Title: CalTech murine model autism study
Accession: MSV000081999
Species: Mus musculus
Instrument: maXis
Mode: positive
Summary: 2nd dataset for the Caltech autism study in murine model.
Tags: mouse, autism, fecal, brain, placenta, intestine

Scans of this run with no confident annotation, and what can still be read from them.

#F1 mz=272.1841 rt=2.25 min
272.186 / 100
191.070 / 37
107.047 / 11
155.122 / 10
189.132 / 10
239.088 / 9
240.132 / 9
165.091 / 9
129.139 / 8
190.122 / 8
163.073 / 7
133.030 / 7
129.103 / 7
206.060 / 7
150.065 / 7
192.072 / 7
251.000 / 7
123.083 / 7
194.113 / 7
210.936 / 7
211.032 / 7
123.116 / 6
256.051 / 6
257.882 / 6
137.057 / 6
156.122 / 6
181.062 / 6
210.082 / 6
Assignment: Low-mass fragments fit 129.139 C7H17N2+, 123.116 C9H15+. Formula: undetermined. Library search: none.

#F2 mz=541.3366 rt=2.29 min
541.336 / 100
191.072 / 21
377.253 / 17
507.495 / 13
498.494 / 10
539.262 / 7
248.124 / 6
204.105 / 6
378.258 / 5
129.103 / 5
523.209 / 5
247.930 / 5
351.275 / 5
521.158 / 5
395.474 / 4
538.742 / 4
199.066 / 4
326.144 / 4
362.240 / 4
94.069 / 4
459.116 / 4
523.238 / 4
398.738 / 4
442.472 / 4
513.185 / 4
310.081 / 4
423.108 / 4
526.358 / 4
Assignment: Ion formula probably C30H45N4O5+. A better scan would help confirm this.

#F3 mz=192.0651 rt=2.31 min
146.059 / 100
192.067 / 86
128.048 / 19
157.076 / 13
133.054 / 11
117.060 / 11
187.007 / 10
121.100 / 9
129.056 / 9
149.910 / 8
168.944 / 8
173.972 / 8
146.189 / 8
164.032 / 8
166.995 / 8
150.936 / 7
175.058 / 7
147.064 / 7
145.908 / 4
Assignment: Mass differences fit CH2O2 to 146.059, CH2O2 + H2O to 128.048. Low-mass fragments fit 128.048 C9H6N+. Ranked ion formulas (unconfirmed): C10H10NO3+ (29% of fragment height). If right, neutral C10H9NO3, [M+H]+. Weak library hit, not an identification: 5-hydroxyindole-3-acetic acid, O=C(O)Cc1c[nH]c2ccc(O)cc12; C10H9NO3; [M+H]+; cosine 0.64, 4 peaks.

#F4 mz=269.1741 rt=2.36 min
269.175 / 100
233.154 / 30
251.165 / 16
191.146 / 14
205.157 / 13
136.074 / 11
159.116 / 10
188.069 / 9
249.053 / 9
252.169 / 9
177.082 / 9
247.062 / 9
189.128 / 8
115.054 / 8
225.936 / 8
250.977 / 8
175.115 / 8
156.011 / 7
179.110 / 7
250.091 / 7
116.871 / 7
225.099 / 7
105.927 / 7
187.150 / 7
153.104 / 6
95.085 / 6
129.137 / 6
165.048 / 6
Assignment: Mass differences fit 2 H2O to 233.154, CH2O2 + H2O to 205.157. Composition C15H25O4+; not identified further.

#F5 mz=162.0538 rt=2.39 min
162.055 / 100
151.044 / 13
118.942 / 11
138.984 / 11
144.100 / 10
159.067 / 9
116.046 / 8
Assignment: Ion formula probably C9H8NO2+. Possibly formed in the source.

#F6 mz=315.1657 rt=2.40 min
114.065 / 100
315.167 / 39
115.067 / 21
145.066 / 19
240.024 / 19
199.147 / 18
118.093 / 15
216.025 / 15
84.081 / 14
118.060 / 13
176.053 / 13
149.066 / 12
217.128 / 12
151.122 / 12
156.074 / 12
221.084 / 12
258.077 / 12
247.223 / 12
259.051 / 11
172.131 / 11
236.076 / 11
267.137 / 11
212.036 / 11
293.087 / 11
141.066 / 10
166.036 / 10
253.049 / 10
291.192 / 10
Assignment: Low-mass fragments fit 151.122 C9H15N2+, 84.081 C5H10N+. Formula: undetermined. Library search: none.

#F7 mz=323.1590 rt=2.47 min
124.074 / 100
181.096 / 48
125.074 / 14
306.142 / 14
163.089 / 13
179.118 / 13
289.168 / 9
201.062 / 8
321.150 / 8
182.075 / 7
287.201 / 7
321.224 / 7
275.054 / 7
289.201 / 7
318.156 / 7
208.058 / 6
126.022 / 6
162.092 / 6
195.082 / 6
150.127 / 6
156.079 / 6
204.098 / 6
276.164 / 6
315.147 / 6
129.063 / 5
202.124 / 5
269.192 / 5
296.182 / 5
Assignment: Ion formula probably C16H23N2O5+. A better scan would help confirm this. Some main peaks are unassigned, so the spectrum may be mixed.

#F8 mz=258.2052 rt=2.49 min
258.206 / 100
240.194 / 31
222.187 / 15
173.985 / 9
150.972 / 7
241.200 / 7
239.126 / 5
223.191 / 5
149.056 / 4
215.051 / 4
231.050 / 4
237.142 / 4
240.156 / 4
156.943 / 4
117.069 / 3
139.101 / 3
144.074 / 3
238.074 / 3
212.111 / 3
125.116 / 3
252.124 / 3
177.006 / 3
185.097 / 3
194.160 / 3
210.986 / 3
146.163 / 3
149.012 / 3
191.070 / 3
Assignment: Mass differences fit H2O to 240.194. Ion formula probably C14H28NO3+.
